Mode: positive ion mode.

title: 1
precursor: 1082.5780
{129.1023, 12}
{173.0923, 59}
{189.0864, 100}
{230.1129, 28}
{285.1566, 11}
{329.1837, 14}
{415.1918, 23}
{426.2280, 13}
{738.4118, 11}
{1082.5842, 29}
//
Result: Small ions: 173.0923 C7H13N2O3+, 129.1023 C6H13N2O+. RT 3.5 min.

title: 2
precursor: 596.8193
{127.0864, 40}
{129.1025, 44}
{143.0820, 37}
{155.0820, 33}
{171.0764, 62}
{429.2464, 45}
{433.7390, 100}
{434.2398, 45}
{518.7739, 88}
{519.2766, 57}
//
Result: Precursor loses C6H6 to 518.7739. Small ions: 171.0764 C7H11N2O3+, 129.1025 C6H13N2O+. RT 2.6 min.

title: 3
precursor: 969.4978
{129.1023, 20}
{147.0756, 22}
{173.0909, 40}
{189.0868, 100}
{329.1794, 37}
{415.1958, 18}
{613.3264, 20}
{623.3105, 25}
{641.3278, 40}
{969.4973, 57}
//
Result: Small ions: 129.1023 C6H13N2O+. RT 3.5 min.

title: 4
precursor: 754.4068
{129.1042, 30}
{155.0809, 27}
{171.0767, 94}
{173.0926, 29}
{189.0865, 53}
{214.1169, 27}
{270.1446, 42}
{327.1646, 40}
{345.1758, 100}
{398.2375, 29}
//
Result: Small ions: 171.0767 C7H11N2O3+. RT 3.7 min.

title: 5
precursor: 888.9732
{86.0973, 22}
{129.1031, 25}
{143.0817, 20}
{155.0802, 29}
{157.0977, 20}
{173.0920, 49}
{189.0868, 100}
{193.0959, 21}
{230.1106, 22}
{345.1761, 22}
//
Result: Small ions: 173.0920 C7H13N2O3+, 143.0817 C6H11N2O2+. RT 3.7 min.

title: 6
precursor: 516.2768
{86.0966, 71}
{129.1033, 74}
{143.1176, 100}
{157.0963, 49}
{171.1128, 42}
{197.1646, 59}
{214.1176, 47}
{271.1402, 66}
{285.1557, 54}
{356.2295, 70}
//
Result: Small ions: 86.0966 C5H12N+. Commonly read as 86.0966 (leucine or isoleucine immonium), though other structures fit. RT 2.6 min.

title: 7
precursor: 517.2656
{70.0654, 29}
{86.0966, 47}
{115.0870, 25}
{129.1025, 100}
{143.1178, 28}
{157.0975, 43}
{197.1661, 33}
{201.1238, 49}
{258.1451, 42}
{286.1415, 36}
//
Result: Small ions: 157.0975 C7H13N2O2+, 129.1025 C6H13N2O+, 86.0966 C5H12N+. Commonly read as 86.0966 (leucine or isoleucine immonium), though other structures fit. RT 2.7 min.

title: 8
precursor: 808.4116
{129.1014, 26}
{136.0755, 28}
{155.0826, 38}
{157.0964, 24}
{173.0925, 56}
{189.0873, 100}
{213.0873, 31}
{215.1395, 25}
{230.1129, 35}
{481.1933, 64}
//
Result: No annotation. RT 3.5 min.

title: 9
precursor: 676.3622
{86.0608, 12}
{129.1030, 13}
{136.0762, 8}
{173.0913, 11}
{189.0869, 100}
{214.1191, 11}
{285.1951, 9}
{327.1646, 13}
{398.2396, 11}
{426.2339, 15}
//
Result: Small ions: 173.0913 C7H13N2O3+, 129.1030 C6H13N2O+, 86.0608 C4H8NO+. RT 3.5 min.

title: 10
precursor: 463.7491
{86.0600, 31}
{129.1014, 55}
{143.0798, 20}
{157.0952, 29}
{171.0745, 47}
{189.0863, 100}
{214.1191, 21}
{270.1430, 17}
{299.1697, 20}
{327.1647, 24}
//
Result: Small ions: 86.0600 C4H8NO+. RT 3.2 min.

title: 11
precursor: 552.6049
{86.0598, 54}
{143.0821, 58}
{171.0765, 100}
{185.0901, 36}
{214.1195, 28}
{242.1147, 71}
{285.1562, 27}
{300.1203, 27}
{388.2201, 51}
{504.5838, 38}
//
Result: Small ions: 171.0765 C7H11N2O3+, 86.0598 C4H8NO+. RT 2.4 min.

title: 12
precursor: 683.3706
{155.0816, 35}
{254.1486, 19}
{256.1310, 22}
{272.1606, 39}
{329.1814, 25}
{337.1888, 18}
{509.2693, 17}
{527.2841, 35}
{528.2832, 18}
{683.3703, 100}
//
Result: Small ions: 155.0816 C7H11N2O2+. RT 2.8 min.

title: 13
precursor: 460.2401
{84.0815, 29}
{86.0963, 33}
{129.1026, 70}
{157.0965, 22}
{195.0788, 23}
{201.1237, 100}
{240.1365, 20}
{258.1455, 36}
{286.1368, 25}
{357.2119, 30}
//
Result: Fragment formulas: 357.2119 C16H29N4O5+, 258.1455 C11H20N3O4+, 201.1237 C9H17N2O3+, 129.1026 C6H13N2O+, 86.0963 C5H12N+, 84.0815 C5H10N+. Tentative composition C19H34N5O8+. Confidence 0.69. RT 2.5 min.

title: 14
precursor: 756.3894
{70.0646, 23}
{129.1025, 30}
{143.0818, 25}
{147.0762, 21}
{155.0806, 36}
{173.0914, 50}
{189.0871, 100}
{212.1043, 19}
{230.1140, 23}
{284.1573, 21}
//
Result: Small ions: 173.0914 C7H13N2O3+, 143.0818 C6H11N2O2+, 129.1025 C6H13N2O+. RT 3.4 min.

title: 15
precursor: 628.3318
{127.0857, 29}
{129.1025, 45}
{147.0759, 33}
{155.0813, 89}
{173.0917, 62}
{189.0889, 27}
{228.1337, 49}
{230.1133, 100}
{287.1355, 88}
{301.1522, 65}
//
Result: Small ions: 173.0917 C7H13N2O3+, 147.0759 C5H11N2O3+, 129.1025 C6H13N2O+. RT 3.1 min.

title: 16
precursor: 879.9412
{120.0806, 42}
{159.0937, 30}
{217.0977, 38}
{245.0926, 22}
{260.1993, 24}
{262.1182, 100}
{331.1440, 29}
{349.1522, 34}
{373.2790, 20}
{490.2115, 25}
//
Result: Small ions: 120.0806 C8H10N+. Commonly read as 120.0806 (phenylalanine immonium), though other structures fit. RT 4.4 min.

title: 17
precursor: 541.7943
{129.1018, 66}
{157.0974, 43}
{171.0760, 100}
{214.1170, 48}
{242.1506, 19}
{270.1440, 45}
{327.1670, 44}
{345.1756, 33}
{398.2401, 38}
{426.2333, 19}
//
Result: Small ions: 171.0760 C7H11N2O3+, 157.0974 C7H13N2O2+. RT 3.4 min.

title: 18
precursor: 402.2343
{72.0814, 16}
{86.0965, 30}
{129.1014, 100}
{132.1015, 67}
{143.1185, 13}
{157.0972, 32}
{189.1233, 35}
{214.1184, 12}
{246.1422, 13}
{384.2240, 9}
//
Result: Fragment formulas: 189.1233 C8H17N2O3+, 132.1015 C6H14NO2+, 129.1014 C6H13N2O+. Likely formula C17H31N5O6 ([M+H]+, ion C17H32N5O6+). Confidence 0.90. RT 2.8 min.
Structure candidates for C17H31N5O6 [M+H]+, most likely first: CC(C)CC(NC(=O)CNC(=O)CNC(=O)C(NC(=O)CN)C(C)C)C(=O)O (in silico): 19% | none of these: 81%

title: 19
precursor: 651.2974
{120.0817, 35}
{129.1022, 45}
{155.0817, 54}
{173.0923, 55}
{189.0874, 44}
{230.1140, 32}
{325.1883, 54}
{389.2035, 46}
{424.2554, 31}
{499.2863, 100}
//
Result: Small ions: 173.0923 C7H13N2O3+, 155.0817 C7H11N2O2+, 129.1022 C6H13N2O+. RT 3.4 min.

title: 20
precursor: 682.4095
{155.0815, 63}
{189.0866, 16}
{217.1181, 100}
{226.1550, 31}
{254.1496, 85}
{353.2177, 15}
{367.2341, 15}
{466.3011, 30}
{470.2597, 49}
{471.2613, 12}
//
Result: Fragment formulas: 470.2597 C21H36N5O7+, 254.1496 C12H20N3O3+, 226.1550 C11H20N3O2+, 217.1181 C9H17N2O4+, 189.0866 C7H13N2O4+, 155.0815 C7H11N2O2+. Tentative composition C32H56N7O9+. Confidence 0.58. RT 3.3 min.

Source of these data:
Organism: Acinonyx jubatus
Acquired on: maXis
Preparation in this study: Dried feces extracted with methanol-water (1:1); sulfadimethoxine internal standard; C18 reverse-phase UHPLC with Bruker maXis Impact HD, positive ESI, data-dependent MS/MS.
Method: C18 positive ESI maXis
Time: DAY 60
Material: feces
Health: healthy
Study: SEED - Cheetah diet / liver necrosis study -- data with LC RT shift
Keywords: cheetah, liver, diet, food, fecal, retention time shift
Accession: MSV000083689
